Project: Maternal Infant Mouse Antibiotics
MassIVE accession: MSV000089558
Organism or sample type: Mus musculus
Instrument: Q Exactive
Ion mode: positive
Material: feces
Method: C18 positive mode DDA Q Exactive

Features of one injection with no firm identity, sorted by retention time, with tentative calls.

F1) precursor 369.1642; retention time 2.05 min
70.0656; 8 [C4H8N+]
72.0812; 2
84.0445; 3
84.0811; 13 [C5H10N+]
86.0967; 7 [C5H12N+]
95.0604; 3
110.0714; 9
114.0915; 3
116.0709; 7 [C5H10NO2+]
119.0858; 3
120.0811; 4
121.0649; 4
125.0602; 2
126.0552; 3
136.0759; 3
138.0914; 2
144.0811; 3
156.0771; 2
159.1177; 2
162.0552; 9 [C9H8NO2+]
164.0708; 11 [C9H10NO2+]
166.0866; 2
176.0820; 8
182.0815; 9 [C9H12NO3+]
188.0714; 3
190.0496; 4
194.0925; 14
212.0527; 10 [C7H11NNaO5+]
222.1350; 3
256.0796; 100 [C9H15NNaO6+]
257.0830; 13
290.1042; 4
310.1552; 2
324.1924; 10
325.1385; 3
369.1644; 59 [C15H26N2NaO7+ precursor]
Interpretation: C15H26N2NaO7+; most likely C15H26N2O7 as [M+Na]+. No structure assigned. This ion alone may not settle the call.

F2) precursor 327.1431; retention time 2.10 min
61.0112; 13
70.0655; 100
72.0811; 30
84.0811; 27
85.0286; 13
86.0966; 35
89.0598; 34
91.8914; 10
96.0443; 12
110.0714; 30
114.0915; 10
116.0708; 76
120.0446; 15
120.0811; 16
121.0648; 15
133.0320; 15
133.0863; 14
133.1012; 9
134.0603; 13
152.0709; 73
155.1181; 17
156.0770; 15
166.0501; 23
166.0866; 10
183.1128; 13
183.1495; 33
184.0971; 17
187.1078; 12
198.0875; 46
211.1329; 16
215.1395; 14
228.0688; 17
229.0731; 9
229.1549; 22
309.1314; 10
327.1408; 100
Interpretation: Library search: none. Candidate ion formulas, none certain: C10H24N4O6P+, score 0.11; C15H20N4NaO3+, score 0.11. Small ions: 166.0866 C9H12NO2+, 156.0770 C6H10N3O2+, 155.1181 C8H15N2O+, 152.0709 C8H10NO2+, 133.1012 C10H13+, 133.0863 C6H13O3+, 121.0648 C8H9O+, 120.0811 C8H10N+, 116.0708 C5H10NO2+, 114.0915 C6H12NO+, 110.0714 C5H8N3+, 96.0443 C5H6NO+, 89.0598 C4H9O2+, 86.0966 C5H12N+, 85.0286 C4H5O2+, 84.0811 C5H10N+, 72.0811 C4H10N+, 70.0655 C4H8N+.

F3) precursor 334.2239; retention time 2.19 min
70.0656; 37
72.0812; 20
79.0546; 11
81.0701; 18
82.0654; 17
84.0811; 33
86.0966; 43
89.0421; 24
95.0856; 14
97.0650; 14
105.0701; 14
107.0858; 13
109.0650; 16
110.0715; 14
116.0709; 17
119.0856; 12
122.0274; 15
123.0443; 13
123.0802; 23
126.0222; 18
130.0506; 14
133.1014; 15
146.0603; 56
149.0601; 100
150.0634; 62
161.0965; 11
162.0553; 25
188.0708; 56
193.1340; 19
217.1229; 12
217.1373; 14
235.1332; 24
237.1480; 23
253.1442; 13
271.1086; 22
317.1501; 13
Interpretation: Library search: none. No formula scored well. Small ions: 133.1014 C10H13+, 123.0443 C7H7O2+, 119.0856 C9H11+, 116.0709 C5H10NO2+, 110.0715 C5H8N3+, 109.0650 C7H9O+, 107.0858 C8H11+, 105.0701 C8H9+, 97.0650 C6H9O+, 95.0856 C7H11+, 86.0966 C5H12N+, 84.0811 C5H10N+, 82.0654 C5H8N+, 81.0701 C6H9+, 79.0546 C6H7+, 72.0812 C4H10N+, 70.0656 C4H8N+.

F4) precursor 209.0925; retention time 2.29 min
67.0547; 13 [C5H7+]
69.0703; 7 [C5H9+]
71.0496; 29 [C4H7O+]
79.0546; 13 [C6H7+]
81.0702; 16 [C6H9+]
87.0443; 7 [C4H7O2+]
91.0544; 25 [C7H7+]
93.0700; 14 [C7H9+]
95.0857; 8 [C7H11+]
97.0649; 7 [C6H9O+]
105.0337; 40 [C7H5O+]
105.0701; 18 [C8H9+]
107.0492; 11 [C7H7O+]
107.0857; 11 [C8H11+]
111.0442; 7 [C6H7O2+ (loss of C4H6N2O)]
113.0599; 7 [C6H9O2+ (loss of C4H4N2O)]
119.0857; 10 [C9H11+ (loss of CH2N2O3)]
121.1014; 7
124.0760; 8 [C7H10NO+ (loss of C3H3NO2)]
125.0600; 14 [C7H9O2+ (loss of C3H4N2O)]
131.0858; 32
133.1014; 100
145.1015; 10
146.0603; 44 [C9H8NO+ (loss of CH5NO2)]
147.1171; 27
149.0600; 67 [C9H9O2+ (loss of CH4N2O)]
149.0965; 18
151.1120; 20
162.0553; 16 [C9H8NO2+ (loss of CH5NO)]
163.0585; 10
163.1116; 9
164.0168; 7
175.1121; 25
191.1069; 12
192.0658; 30 [C10H10NO3+ (loss of NH3)]
193.1225; 32
Interpretation: Best ion formula, uncertain: C10H13N2O3+.

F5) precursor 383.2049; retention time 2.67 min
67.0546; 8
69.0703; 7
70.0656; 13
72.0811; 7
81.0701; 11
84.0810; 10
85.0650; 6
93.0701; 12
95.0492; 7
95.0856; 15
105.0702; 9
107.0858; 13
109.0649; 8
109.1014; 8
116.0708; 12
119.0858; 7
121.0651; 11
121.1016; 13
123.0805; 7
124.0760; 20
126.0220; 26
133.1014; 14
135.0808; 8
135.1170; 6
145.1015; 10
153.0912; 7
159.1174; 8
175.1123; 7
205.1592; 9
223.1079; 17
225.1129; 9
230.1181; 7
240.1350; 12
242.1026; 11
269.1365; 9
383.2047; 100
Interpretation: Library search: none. No formula scored well. Small ions: 159.1174 C12H15+, 153.0912 C9H13O2+, 145.1015 C11H13+, 135.1170 C10H15+, 135.0808 C9H11O+, 133.1014 C10H13+, 124.0760 C7H10NO+, 123.0805 C8H11O+, 121.0651 C8H9O+, 119.0858 C9H11+, 116.0708 C5H10NO2+, 109.1014 C8H13+, 109.0649 C7H9O+, 107.0858 C8H11+, 105.0702 C8H9+, 95.0856 C7H11+, 95.0492 C6H7O+, 93.0701 C7H9+, 85.0650 C5H9O+, 84.0810 C5H10N+, 81.0701 C6H9+, 72.0811 C4H10N+, 70.0656 C4H8N+, 69.0703 C5H9+, 67.0546 C5H7+.

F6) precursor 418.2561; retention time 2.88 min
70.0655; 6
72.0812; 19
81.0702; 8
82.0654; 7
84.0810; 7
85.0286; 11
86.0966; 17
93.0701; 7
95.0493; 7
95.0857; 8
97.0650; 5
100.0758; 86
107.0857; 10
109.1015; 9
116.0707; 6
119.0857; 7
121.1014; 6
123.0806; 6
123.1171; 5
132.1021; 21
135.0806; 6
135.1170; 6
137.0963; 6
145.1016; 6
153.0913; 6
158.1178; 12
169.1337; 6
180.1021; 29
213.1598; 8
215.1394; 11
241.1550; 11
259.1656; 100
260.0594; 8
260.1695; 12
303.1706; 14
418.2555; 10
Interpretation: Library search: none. No formula scored well. Small ions: 169.1337 C9H17N2O+, 158.1178 C8H16NO2+, 153.0913 C9H13O2+, 145.1016 C11H13+, 137.0963 C9H13O+, 135.1170 C10H15+, 135.0806 C9H11O+, 132.1021 C6H14NO2+, 123.1171 C9H15+, 123.0806 C8H11O+, 119.0857 C9H11+, 116.0707 C5H10NO2+, 109.1015 C8H13+, 107.0857 C8H11+, 100.0758 C5H10NO+, 97.0650 C6H9O+, 95.0857 C7H11+, 95.0493 C6H7O+, 93.0701 C7H9+, 86.0966 C5H12N+, 85.0286 C4H5O2+, 84.0810 C5H10N+, 82.0654 C5H8N+, 81.0702 C6H9+, 72.0812 C4H10N+, 70.0655 C4H8N+.

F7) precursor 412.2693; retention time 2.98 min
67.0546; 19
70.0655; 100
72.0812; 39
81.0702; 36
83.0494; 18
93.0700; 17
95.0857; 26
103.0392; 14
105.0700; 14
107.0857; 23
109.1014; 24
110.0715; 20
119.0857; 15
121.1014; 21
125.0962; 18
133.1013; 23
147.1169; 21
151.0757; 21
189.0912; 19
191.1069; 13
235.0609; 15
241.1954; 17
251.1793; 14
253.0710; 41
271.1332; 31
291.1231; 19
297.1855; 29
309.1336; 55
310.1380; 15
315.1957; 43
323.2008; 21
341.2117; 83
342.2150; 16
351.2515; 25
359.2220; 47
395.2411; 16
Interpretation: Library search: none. Candidate ion formulas, none certain: C22H38NO6+, score 0.35. Small ions: 151.0757 C9H11O2+, 147.1169 C11H15+, 133.1013 C10H13+, 125.0962 C8H13O+, 119.0857 C9H11+, 110.0715 C5H8N3+, 109.1014 C8H13+, 107.0857 C8H11+, 105.0700 C8H9+, 103.0392 C4H7O3+, 95.0857 C7H11+, 93.0700 C7H9+, 83.0494 C5H7O+, 81.0702 C6H9+, 72.0812 C4H10N+, 70.0655 C4H8N+, 67.0546 C5H7+.

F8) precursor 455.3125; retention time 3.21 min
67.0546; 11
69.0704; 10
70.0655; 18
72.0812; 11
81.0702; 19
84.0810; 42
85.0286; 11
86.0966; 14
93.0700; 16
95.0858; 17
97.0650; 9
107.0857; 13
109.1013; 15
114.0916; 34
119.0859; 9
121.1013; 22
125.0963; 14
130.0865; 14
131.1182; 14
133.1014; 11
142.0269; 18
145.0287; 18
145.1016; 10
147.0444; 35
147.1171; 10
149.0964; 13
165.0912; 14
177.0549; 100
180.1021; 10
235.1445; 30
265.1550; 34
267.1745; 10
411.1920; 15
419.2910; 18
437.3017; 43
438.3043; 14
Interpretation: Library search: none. No formula scored well. Neutral losses: H2O to 437.3017, 2 H2O to 419.2910. Small ions: 165.0912 C10H13O2+, 149.0964 C10H13O+, 147.1171 C11H15+, 145.1016 C11H13+, 133.1014 C10H13+, 131.1182 C6H15N2O+, 130.0865 C6H12NO2+, 125.0963 C8H13O+, 119.0859 C9H11+, 114.0916 C6H12NO+, 109.1013 C8H13+, 107.0857 C8H11+, 97.0650 C6H9O+, 95.0858 C7H11+, 93.0700 C7H9+, 86.0966 C5H12N+, 85.0286 C4H5O2+, 84.0810 C5H10N+, 81.0702 C6H9+, 72.0812 C4H10N+, 70.0655 C4H8N+, 69.0704 C5H9+, 67.0546 C5H7+.

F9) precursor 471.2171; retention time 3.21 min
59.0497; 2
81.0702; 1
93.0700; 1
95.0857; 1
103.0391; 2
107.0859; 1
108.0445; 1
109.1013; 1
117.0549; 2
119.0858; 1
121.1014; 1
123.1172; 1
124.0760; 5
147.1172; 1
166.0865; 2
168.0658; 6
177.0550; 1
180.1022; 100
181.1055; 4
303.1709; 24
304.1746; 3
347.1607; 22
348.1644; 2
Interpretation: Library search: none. Candidate ion formulas, none certain: C22H35N2O7S+, score 0.16. Small ions: 168.0658 C8H10NO3+, 124.0760 C7H10NO+.

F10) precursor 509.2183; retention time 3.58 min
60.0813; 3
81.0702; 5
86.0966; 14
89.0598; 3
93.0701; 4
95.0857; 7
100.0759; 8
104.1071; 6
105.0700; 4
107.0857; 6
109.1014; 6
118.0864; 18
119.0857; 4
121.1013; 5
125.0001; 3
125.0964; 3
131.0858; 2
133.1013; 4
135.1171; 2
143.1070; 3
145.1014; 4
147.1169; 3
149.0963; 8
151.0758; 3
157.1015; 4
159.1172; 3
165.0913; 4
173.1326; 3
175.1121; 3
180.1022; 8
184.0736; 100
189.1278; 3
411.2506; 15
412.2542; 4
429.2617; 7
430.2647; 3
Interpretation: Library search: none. No formula scored well. Small ions: 149.0963 C10H13O+, 118.0864 C5H12NO2+, 109.1014 C8H13+, 107.0857 C8H11+, 104.1071 C5H14NO+, 100.0759 C5H10NO+, 95.0857 C7H11+, 86.0966 C5H12N+.

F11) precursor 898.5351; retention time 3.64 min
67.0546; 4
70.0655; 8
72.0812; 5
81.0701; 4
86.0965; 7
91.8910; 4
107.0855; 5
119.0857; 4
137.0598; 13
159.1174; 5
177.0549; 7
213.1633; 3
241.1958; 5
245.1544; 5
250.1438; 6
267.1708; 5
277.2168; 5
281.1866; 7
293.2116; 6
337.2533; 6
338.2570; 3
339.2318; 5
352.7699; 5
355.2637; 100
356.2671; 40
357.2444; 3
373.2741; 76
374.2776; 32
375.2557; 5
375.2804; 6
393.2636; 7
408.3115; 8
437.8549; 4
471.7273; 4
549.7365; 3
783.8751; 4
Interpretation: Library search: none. No formula scored well. Small ions: 159.1174 C12H15+, 137.0598 C8H9O2+, 86.0965 C5H12N+, 70.0655 C4H8N+.

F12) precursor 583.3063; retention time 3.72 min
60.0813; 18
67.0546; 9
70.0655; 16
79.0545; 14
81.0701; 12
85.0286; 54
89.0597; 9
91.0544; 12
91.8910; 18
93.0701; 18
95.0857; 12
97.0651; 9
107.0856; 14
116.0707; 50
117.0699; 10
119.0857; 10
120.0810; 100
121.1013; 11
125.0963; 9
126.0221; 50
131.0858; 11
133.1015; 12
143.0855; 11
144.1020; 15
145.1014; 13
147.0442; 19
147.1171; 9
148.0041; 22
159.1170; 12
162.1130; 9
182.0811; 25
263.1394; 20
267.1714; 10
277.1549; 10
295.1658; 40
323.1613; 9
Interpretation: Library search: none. No formula scored well. Small ions: 162.1130 C7H16NO3+, 159.1170 C12H15+, 147.1171 C11H15+, 145.1014 C11H13+, 144.1020 C7H14NO2+, 143.0855 C11H11+, 133.1015 C10H13+, 131.0858 C10H11+, 125.0963 C8H13O+, 120.0810 C8H10N+, 119.0857 C9H11+, 117.0699 C9H9+, 116.0707 C5H10NO2+, 107.0856 C8H11+, 97.0651 C6H9O+, 95.0857 C7H11+, 93.0701 C7H9+, 91.0544 C7H7+, 89.0597 C4H9O2+, 85.0286 C4H5O2+, 81.0701 C6H9+, 79.0545 C6H7+, 70.0655 C4H8N+, 67.0546 C5H7+, 60.0813 C3H10N+.

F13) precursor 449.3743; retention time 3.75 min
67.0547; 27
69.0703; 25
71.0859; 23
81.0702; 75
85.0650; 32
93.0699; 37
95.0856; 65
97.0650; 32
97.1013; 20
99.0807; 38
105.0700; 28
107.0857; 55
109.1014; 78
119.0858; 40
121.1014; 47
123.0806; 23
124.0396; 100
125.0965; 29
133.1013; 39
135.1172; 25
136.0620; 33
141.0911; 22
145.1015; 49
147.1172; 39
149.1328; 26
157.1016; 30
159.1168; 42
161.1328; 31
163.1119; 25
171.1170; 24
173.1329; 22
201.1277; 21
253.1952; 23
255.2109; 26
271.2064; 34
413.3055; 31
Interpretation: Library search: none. No formula scored well. Small ions: 173.1329 C13H17+, 171.1170 C13H15+, 163.1119 C11H15O+, 161.1328 C12H17+, 159.1168 C12H15+, 157.1016 C12H13+, 149.1328 C11H17+, 147.1172 C11H15+, 145.1015 C11H13+, 141.0911 C8H13O2+, 136.0620 C5H6N5+, 135.1172 C10H15+, 133.1013 C10H13+, 125.0965 C8H13O+, 124.0396 C6H6NO2+, 123.0806 C8H11O+, 119.0858 C9H11+, 109.1014 C8H13+, 107.0857 C8H11+, 105.0700 C8H9+, 99.0807 C6H11O+, 97.1013 C7H13+, 97.0650 C6H9O+, 95.0856 C7H11+, 93.0699 C7H9+, 85.0650 C5H9O+, 81.0702 C6H9+, 71.0859 C5H11+, 69.0703 C5H9+, 67.0547 C5H7+.

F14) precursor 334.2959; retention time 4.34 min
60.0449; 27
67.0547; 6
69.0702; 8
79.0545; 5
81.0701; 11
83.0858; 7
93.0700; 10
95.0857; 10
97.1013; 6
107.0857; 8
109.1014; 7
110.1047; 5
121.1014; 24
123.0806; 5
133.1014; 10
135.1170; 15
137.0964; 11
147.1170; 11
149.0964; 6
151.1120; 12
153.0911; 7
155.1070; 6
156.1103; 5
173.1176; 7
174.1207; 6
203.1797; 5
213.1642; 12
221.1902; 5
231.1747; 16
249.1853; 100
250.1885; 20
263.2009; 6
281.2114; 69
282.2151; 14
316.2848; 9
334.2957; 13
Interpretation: Ion formula C18H40NO4+; adduct and structure open. Much of the strong signal is not assigned to this ion.

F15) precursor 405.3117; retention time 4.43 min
67.0546; 20 [C5H7+]
69.0703; 9 [C5H9+]
70.0655; 14 [C4H8N+]
72.0812; 28 [C4H10N+]
79.0545; 13 [C6H7+]
81.0702; 23 [C6H9+]
91.0543; 10 [C7H7+]
93.0700; 16 [C7H9+]
95.0857; 16 [C7H11+]
105.0700; 12 [C8H9+]
107.0493; 15 [C7H7O+]
107.0857; 12 [C8H11+]
109.1014; 13 [C8H13+]
114.0916; 100 [C6H12NO+]
115.0867; 11 [C5H11N2O+]
115.0948; 9
117.0701; 9 [C9H9+]
119.0858; 16 [C9H11+]
121.1013; 10
126.0222; 9
131.0858; 15 [C10H11+]
131.1181; 53 [C6H15N2O+]
133.1014; 10 [C10H13+]
145.0649; 12 [C10H9O+]
145.1015; 10 [C11H13+]
147.0806; 11 [C10H11O+]
151.1120; 11 [C10H15O+]
159.0807; 11 [C11H11O+]
159.1171; 11 [C12H15+]
173.0964; 15 [C12H13O+]
187.1120; 9 [C13H15O+]
229.1439; 10
229.1955; 16 [C17H25+]
257.1903; 60 [C18H25O+]
258.1938; 14
307.2271; 12 [C19H31O3+ (loss of C5H10N2)]
Interpretation: C24H41N2O3+; most likely C24H40N2O3 as [M+H]+. No structure assigned.

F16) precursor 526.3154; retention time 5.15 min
55.0548; 10 [C4H7+]
57.0704; 7 [C4H9+]
67.0546; 11 [C5H7+]
69.0703; 13 [C5H9+]
81.0701; 26 [C6H9+]
83.0857; 10 [C6H11+]
86.0967; 15 [C5H12N+]
88.0395; 7 [C3H6NO2+]
89.0597; 7 [C4H9O2+]
91.8906; 8
91.8931; 7
93.0701; 11 [C7H9+]
95.0858; 33 [C7H11+]
97.1015; 8 [C7H13+]
98.9843; 9 [H4O4P+]
104.1071; 11 [C5H14NO+]
107.0858; 9 [C8H11+]
109.1012; 22 [C8H13+]
119.0857; 7 [C9H11+]
121.1015; 13
126.0220; 11
133.0858; 6 [C6H13O3+]
135.1171; 9 [C10H15+]
147.1171; 11 [C11H15+]
155.0107; 15 [C3H8O5P+]
159.1172; 7 [C12H15+]
165.0912; 28 [C10H13O2+]
184.0736; 67 [C5H15NO4P+]
185.0769; 31
186.0780; 34
187.0817; 8
267.1348; 6
337.2743; 100 [C21H37O3+]
338.2769; 33
374.2373; 6
387.2893; 6
Interpretation: A weak lead: LPS 18:0, C24H48NO9P, [M+H]+. This scan alone may not settle the call.
